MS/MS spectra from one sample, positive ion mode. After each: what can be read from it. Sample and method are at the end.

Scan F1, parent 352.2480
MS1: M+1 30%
149.0232:2 80.9480:9 74.0964:100[C4H12N+]
Interpretation: Best ion formula, uncertain: C20H34NO4+. This scan alone may not settle the call. Estimated probability 0.90. Eluted at 714 s. Energy setting: 30.

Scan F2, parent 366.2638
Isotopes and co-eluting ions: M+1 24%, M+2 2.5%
88.1121:100[C5H14N+] 71.0857:7[C5H11+]
Interpretation: Best ion formula, uncertain: C21H36NO4+. Estimated probability 0.74. Eluted at 710 s. Energy setting: 30.

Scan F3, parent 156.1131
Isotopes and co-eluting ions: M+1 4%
156.1132:17[precursor] 112.0756:6[C6H10NO+ (loss of CH4N2)] 111.0916:100[C6H11N2+ (loss of CH3NO)] 84.0808:14[C5H10N+ (loss of C2H4N2O)]
Interpretation: Likely formula C7H13N3O ([M+H]+, ion C7H14N3O+). Class: Carboxylic acids and derivatives. Estimated probability 0.71. Eluted at 714 s. Energy setting: 30.

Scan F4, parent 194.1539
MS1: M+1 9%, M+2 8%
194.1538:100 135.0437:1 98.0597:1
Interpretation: Best ion formula, uncertain: C12H20NO+. Eluted at 711 s. Energy setting: 30.

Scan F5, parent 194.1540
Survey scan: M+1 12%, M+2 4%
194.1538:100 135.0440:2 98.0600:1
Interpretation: Best ion formula, uncertain: C12H20NO+. Eluted at 713 s. Energy setting: 30.

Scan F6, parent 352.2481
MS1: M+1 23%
80.9478:6 74.0964:100[C4H12N+]
Interpretation: Best ion formula, uncertain: C20H34NO4+. This scan alone may not settle the call. Estimated probability 0.90. Eluted at 709 s. Energy setting: 30.

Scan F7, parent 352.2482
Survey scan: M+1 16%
352.2492:3[precursor] 149.0232:2 80.9477:7 74.0964:100[C4H12N+]
Interpretation: Best ion formula, uncertain: C20H34NO4+. Estimated probability 0.74. Eluted at 711 s. Energy setting: 30.

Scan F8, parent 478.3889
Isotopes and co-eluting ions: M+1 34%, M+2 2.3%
88.1121:100[C5H14N+]
Interpretation: Best ion formula, uncertain: C29H52NO4+. Estimated probability 0.81. Eluted at 709 s. Energy setting: 30.

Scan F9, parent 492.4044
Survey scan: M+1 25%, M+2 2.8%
102.1277:100[C6H16N+] 85.1012:9[C6H13+]
Interpretation: Best ion formula, uncertain: C30H54NO4+. This scan alone may not settle the call. Estimated probability 0.82. Eluted at 709 s. Energy setting: 30.

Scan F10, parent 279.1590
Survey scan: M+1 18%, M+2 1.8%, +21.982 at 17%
205.0862:3 149.0233:100[C8H5O3+]
Interpretation: Tentatively Dibutyl phthalate, CCCCOC(=O)c1ccccc1C(=O)OCCCC or a related isomer (C16H22O4, [M+H]+). Class: Benzene and substituted derivatives. Estimated probability 0.57. Eluted at 709 s. Energy setting: 30.
Structure candidates for C16H22O4 [M+H]+, most likely first: Dibutyl phthalate, CCCCOC(=O)c1ccccc1C(=O)OCCCC 44%; Diisobutyl phthalate, CC(C)COC(=O)c1ccccc1C(=O)OCC(C)C 6%; Octyl hydrogen phthalate, CCCCCCCCOC(=O)c1ccccc1C(=O)O 5%; none of these 45%

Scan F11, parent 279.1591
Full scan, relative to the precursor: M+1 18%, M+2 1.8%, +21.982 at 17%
205.0857:2 149.0233:100[C8H5O3+]
Interpretation: Likely formula C16H22O4 ([M+H]+, ion C16H23O4+). Class: Benzene and substituted derivatives. Estimated probability 0.77. Eluted at 712 s. Energy setting: 30.
Structure candidates for C16H22O4 [M+H]+, most likely first: Dibutyl phthalate, CCCCOC(=O)c1ccccc1C(=O)OCCCC 44%; Diisobutyl phthalate, CC(C)COC(=O)c1ccccc1C(=O)OCC(C)C 9%; Octyl hydrogen phthalate, CCCCCCCCOC(=O)c1ccccc1C(=O)O 7%; none of these 40%

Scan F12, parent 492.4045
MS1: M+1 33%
102.1277:100[C6H16N+] 85.1013:8[C6H13+]
Interpretation: Best ion formula, uncertain: C30H54NO4+. Estimated probability 0.71. Eluted at 714 s. Energy setting: 30.

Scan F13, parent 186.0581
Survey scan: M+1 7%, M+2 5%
186.0580:100[precursor] 168.0474:2[C8H10NOS+ (loss of H2O)] 106.0651:6[C7H8N+ (loss of CH4O2S)] 93.0571:1[C6H7N+•]
Interpretation: Best ion formula, uncertain: C8H12NO2S+. The call may need more than this one scan. Estimated probability 0.73. Eluted at 715 s. Energy setting: 30.

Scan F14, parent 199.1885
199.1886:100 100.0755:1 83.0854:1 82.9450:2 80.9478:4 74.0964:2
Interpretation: By mass alone: 74.0964 C4H12N+. No confident formula. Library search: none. Eluted at 711 s. Energy setting: 30.

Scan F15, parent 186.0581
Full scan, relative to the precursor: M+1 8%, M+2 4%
186.0579:100[precursor] 168.0476:2[C8H10NOS+ (loss of H2O)] 106.0651:6[C7H8N+ (loss of CH4O2S)] 93.0573:1[C6H7N+•]
Interpretation: Best ion formula, uncertain: C8H12NO2S+. The call may need more than this one scan. Estimated probability 0.73. Eluted at 710 s. Energy setting: 30.

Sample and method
Organism: Homo sapiens
Acquired on: Thermo Q Exactive HF hybrid Orbitrap
Study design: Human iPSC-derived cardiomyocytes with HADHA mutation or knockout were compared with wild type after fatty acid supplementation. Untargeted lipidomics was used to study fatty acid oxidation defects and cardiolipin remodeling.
This injection: time: 6 days; material: iPSC-derived cardiomyocytes; mass range: lowmz; treatment: fatty acid supplementation; genotype: HADHA mutant; method: reversed phase C18, positive mode
Dataset: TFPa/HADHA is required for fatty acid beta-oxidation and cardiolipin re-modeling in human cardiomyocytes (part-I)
